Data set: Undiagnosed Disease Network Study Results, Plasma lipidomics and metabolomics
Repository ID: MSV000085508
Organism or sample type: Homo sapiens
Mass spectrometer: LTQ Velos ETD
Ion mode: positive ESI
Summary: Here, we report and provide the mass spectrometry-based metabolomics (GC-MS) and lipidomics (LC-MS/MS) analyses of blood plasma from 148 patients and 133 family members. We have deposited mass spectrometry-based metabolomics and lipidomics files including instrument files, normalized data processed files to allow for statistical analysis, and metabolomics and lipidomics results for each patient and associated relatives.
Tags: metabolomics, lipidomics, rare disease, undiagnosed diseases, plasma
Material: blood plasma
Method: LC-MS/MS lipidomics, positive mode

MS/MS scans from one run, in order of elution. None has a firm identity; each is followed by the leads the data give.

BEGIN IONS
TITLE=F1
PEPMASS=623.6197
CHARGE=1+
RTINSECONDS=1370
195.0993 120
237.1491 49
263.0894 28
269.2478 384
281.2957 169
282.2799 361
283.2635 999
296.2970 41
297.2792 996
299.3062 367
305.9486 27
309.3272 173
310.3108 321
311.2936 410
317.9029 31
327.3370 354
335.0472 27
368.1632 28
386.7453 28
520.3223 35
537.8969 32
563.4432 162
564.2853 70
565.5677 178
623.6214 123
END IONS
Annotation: Likely inorganic or metal-containing ion. A better scan would help confirm this.

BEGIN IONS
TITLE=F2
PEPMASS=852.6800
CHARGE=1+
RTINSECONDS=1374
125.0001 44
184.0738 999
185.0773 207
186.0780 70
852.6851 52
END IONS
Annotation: A weak lead: PC O-42:4, C50H94NO7P, [M+H]+.
Peaks: m/z 125.0001 C2H6O4P+; m/z 184.0738 C5H15NO4P+; m/z 852.6851 C50H95NO7P+ (precursor)

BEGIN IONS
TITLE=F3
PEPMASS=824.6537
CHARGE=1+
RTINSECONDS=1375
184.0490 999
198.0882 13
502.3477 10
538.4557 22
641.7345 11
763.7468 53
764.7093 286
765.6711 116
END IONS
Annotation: Best ion formula, uncertain: C48H91NO7P+. A better scan would help confirm this.

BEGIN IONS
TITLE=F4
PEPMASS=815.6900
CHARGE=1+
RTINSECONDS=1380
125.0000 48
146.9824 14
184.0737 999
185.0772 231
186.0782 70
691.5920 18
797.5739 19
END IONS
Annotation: Probably SM 42:2;O2, C47H93N2O6P, as [M+H]+. The selected precursor is its M+2 isotope peak.

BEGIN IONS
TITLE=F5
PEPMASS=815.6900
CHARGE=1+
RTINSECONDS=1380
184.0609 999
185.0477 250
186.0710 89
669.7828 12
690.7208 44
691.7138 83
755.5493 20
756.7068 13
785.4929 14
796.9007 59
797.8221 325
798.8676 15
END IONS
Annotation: Best ion formula, uncertain: C47H94N2O6P+. The selected precursor is its M+2 isotope peak.

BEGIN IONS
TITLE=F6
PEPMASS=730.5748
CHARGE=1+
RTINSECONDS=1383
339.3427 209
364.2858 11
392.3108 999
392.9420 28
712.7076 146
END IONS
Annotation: The ion is C41H81NO7P+. A better scan would help confirm this.

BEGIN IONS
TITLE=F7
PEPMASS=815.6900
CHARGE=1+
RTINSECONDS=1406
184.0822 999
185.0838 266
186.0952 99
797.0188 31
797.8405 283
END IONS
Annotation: Best ion formula, uncertain: C47H94N2O6P+. The selected precursor is its M+2 isotope peak.

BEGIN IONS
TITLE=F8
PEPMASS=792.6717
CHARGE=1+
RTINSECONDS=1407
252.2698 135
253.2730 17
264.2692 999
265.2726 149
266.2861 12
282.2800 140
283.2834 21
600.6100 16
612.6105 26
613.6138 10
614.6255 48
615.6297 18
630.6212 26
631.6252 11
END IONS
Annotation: A weak lead: HexCer 42:2;O2, C48H91NO8, [M+H-H2O]+.
Peaks: m/z 252.2698 C17H34N+; m/z 264.2692 C18H34N+; m/z 282.2800 C18H36NO+; m/z 614.6255 C42H80NO+

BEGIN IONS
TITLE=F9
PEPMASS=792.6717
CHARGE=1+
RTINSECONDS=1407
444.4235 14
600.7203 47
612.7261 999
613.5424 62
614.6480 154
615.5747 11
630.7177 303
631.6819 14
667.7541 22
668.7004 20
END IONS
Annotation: The ion is C48H90NO7+. A better scan would help confirm this. Much of the strong signal is not assigned to this ion.

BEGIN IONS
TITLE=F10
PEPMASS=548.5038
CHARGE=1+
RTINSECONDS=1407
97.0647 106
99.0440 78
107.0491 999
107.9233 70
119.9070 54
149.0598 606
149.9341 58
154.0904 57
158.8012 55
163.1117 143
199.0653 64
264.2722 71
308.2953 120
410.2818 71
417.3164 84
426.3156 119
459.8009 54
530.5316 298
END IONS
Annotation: Likely Irganox 1076, CCCCCCCCCCCCCCCCCCOC(=O)CCc1cc(C(C)(C)C)c(O)c(C(C)(C)C)c1 or a close isomer (C35H62O3, [M+NH4]+). A better scan would help confirm this.
Peaks: m/z 97.0647 C6H9O+; m/z 99.0440 C5H7O2+; m/z 107.0491 C7H7O+; m/z 149.0598 C9H9O2+; m/z 163.1117 C11H15O+; m/z 308.2953 C20H38NO+
Candidates for C35H62O3 [M+NH4]+, with the chance of each: Irganox 1076, CCCCCCCCCCCCCCCCCCOC(=O)CCc1cc(C(C)(C)C)c(O)c(C(C)(C)C)c1 0.78; something else 0.22

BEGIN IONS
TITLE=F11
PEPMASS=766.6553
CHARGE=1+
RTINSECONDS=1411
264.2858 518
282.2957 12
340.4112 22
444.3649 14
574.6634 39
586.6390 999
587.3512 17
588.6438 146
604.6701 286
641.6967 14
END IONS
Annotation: C46H88NO7+; most likely C46H89NO8 as [M+H-H2O]+. No structure assigned. A better scan would help confirm this.

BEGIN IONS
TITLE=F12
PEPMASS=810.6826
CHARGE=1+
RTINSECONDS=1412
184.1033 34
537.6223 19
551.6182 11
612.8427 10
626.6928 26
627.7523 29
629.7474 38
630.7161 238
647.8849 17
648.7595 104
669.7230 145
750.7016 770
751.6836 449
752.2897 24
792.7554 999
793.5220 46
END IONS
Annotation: Best ion formula, uncertain: C48H92NO8+. A better scan would help confirm this.

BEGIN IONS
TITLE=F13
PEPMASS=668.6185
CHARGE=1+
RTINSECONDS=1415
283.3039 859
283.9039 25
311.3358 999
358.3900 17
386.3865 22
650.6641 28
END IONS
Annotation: The ion is C41H82NO5+. A better scan would help confirm this. Much of the strong signal is not assigned to this ion.

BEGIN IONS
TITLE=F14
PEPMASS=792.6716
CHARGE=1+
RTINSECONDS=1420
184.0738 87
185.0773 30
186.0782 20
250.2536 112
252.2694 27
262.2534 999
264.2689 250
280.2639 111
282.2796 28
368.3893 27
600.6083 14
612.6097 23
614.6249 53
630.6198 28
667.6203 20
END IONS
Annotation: A weak lead: HexCer 42:2;O2, C48H91NO8, [M+H-H2O]+.
Peaks: m/z 250.2536 C17H32N+; m/z 262.2534 C18H32N+; m/z 264.2689 C18H34N+; m/z 280.2639 C18H34NO+; m/z 614.6249 C42H80NO+

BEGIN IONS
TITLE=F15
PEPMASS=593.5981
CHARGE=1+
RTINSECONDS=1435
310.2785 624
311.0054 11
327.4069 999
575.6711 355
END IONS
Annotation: Best ion formula, uncertain: C38H77N2O2+. A better scan would help confirm this.

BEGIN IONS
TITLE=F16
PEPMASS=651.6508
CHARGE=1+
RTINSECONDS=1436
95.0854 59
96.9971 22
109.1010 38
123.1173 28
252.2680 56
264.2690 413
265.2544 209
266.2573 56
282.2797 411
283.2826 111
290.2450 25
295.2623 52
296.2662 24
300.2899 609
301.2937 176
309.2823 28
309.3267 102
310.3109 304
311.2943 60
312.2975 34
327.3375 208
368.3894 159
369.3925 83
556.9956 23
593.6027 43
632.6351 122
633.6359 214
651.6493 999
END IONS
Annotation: Likely inorganic or metal-containing ion. A better scan would help confirm this.

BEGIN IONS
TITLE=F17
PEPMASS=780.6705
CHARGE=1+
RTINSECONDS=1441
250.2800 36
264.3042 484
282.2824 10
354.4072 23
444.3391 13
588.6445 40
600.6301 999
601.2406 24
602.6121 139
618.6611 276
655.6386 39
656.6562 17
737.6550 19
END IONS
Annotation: The ion is C47H90NO7+. A better scan would help confirm this.

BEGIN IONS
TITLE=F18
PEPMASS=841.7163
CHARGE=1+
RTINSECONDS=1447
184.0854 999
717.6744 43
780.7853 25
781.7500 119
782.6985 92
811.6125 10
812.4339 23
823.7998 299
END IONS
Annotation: Probably SM 44:2;O2, C49H97N2O6P, as [M+H]+. A better scan would help confirm this.

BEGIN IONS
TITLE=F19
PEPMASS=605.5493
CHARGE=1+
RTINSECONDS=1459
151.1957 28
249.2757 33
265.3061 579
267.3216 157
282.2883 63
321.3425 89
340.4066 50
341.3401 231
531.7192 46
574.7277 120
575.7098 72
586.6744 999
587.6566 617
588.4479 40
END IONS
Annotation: The ion is C39H73O4+. A better scan would help confirm this.
